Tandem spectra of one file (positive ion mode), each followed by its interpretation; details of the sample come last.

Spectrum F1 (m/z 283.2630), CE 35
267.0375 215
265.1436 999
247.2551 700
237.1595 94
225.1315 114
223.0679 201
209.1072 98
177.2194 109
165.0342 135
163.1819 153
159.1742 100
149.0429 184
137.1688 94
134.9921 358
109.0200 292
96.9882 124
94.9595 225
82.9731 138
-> Ion formula probably C18H35O2+. Much of the strong signal is not assigned to this ion. RT 3879 s.

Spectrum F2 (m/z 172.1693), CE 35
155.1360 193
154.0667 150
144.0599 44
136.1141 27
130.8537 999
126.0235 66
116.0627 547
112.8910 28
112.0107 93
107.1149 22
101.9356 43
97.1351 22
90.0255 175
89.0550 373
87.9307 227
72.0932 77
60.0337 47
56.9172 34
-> Ion formula probably C10H22NO+. Much of the strong signal is not assigned to this ion. RT 3867 s.

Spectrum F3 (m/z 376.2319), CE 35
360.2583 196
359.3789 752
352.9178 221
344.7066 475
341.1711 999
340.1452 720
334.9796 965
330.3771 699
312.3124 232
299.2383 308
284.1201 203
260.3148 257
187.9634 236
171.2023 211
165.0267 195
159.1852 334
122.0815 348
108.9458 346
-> Unknown. The spectrum may be mixed. RT 3784 s.

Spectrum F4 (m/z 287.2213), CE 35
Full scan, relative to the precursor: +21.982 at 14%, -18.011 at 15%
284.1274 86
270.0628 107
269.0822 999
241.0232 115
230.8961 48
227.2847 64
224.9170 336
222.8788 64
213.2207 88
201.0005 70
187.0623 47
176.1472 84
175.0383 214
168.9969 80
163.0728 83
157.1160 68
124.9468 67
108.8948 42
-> Ion formula probably C16H31O4+. Much of the strong signal is not assigned to this ion. RT 3819 s.

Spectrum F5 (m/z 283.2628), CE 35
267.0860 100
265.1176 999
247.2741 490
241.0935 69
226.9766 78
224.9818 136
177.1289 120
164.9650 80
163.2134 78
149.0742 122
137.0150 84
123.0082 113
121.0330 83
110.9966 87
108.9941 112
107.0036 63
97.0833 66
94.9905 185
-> Ion formula probably C18H35O2+. Much of the strong signal is not assigned to this ion. RT 3783 s.

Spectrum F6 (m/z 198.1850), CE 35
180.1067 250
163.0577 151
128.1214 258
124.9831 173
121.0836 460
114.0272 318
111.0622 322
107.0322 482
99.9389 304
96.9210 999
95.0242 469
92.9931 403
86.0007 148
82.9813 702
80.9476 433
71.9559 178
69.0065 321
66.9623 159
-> Ion formula probably C12H24NO+. Much of the strong signal is not assigned to this ion. The spectrum may be mixed. RT 3772 s.

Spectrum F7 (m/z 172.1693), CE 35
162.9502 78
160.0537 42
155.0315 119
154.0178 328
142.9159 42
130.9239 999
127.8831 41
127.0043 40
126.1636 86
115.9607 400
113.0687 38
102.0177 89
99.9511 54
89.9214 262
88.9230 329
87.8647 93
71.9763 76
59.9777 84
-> Ion formula probably C10H22NO+. Much of the strong signal is not assigned to this ion. RT 3832 s.

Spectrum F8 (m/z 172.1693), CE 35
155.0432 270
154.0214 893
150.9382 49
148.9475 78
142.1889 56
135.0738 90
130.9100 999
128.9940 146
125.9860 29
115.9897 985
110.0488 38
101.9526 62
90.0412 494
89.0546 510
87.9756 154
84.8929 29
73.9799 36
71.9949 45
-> Ion formula probably C10H22NO+. Much of the strong signal is not assigned to this ion. RT 3829 s.

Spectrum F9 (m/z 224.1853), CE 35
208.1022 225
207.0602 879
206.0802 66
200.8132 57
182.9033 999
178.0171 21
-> Reads as siloxane background ion. A better scan would help confirm this. The spectrum may be mixed. RT 3854 s.

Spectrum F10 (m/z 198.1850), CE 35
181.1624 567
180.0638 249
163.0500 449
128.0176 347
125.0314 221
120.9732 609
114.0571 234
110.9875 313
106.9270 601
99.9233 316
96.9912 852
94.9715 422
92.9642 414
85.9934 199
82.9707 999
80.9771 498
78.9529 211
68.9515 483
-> Ion formula probably C12H24NO+. Much of the strong signal is not assigned to this ion. RT 3748 s.

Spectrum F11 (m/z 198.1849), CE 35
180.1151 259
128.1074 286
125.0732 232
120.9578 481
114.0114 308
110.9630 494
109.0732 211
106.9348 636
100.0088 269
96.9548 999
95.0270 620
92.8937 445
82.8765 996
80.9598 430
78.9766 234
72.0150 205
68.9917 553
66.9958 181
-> No annotation. RT 3826 s.

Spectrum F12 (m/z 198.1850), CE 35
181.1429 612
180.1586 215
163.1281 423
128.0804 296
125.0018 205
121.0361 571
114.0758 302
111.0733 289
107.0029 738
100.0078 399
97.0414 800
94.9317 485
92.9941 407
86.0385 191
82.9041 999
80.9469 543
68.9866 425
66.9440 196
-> Ion formula probably C12H24NO+. Much of the strong signal is not assigned to this ion. RT 3746 s.

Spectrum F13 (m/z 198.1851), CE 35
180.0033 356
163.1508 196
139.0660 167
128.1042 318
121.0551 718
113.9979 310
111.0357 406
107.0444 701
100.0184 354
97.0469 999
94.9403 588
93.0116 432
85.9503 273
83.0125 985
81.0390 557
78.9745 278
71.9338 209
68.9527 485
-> Ion formula probably C12H24NO+. Much of the strong signal is not assigned to this ion. The spectrum may be mixed. RT 3771 s.

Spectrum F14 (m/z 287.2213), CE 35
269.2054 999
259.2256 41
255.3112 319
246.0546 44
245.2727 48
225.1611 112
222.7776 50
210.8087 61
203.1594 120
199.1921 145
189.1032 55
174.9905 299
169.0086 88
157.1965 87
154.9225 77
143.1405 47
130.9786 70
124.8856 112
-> Ion formula probably C16H31O4+. Much of the strong signal is not assigned to this ion. RT 3773 s.

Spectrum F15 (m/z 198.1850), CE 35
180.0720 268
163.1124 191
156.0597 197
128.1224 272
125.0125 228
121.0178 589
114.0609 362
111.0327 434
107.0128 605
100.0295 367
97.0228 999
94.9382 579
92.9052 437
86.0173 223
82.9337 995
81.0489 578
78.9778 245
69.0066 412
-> Ion formula probably C12H24NO+. Much of the strong signal is not assigned to this ion. RT 3851 s.

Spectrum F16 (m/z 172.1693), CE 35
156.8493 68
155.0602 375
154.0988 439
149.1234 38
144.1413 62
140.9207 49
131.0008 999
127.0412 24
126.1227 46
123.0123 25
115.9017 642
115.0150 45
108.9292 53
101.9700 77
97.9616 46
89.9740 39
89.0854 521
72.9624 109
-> Ion formula probably C10H22NO+. A better scan would help confirm this. Much of the strong signal is not assigned to this ion. RT 3767 s.

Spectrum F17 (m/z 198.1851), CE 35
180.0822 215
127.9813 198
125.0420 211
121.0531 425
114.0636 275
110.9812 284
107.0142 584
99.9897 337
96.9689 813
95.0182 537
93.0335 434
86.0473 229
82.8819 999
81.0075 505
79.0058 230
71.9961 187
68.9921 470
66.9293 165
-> Ion formula probably C12H24NO+. Much of the strong signal is not assigned to this ion. RT 3797 s.

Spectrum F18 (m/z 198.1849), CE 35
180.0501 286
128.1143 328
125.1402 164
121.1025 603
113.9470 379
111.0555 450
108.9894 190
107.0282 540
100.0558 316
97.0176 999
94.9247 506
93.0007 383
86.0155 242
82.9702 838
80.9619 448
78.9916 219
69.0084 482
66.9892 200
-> Ion formula probably C12H24NO+. Much of the strong signal is not assigned to this ion. RT 3799 s.

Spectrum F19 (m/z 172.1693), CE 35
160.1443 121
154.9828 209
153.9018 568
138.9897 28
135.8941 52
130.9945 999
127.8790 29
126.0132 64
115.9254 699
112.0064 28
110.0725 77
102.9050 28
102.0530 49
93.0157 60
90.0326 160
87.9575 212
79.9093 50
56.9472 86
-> Ion formula probably C10H22NO+. Much of the strong signal is not assigned to this ion. RT 3863 s.

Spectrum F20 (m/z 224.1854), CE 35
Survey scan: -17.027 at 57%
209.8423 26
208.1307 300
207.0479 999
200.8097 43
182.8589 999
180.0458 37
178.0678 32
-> Reads as siloxane background ion. A better scan would help confirm this. RT 3851 s.

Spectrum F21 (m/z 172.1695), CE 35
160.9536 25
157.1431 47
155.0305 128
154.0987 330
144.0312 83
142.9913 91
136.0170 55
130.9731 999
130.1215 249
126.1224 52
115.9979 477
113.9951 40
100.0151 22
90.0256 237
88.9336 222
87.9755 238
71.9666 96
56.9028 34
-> Ion formula probably C10H22NO+. Much of the strong signal is not assigned to this ion. The spectrum may be mixed. RT 3765 s.

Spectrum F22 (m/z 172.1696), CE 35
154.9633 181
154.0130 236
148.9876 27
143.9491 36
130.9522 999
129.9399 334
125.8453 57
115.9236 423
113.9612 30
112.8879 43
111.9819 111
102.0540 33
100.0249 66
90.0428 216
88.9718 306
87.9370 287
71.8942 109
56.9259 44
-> Ion formula probably C10H22NO+. Much of the strong signal is not assigned to this ion. RT 3786 s.

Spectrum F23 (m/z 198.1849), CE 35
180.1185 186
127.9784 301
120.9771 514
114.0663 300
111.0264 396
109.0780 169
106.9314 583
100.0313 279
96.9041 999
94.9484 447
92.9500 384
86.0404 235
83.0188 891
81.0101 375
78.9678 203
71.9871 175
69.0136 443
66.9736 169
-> Ion formula probably C12H24NO+. Much of the strong signal is not assigned to this ion. RT 3880 s.

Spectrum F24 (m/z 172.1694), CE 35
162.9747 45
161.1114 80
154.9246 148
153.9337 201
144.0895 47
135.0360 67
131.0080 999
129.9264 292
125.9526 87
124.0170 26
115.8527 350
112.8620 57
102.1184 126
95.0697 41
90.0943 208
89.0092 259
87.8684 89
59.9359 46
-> Ion formula probably C10H22NO+. Much of the strong signal is not assigned to this ion. RT 3798 s.

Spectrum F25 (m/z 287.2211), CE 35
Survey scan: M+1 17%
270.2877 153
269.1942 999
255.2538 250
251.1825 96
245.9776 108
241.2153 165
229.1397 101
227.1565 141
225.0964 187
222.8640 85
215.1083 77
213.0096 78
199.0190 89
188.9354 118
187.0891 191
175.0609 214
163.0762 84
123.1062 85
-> Ion formula probably C16H31O4+. Much of the strong signal is not assigned to this ion. RT 3768 s.

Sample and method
Acquired on: LTQ-FT (Thermo Fisher Scientific)
Sample: blank or medium control
Dataset: LC-MS analysis of parsley
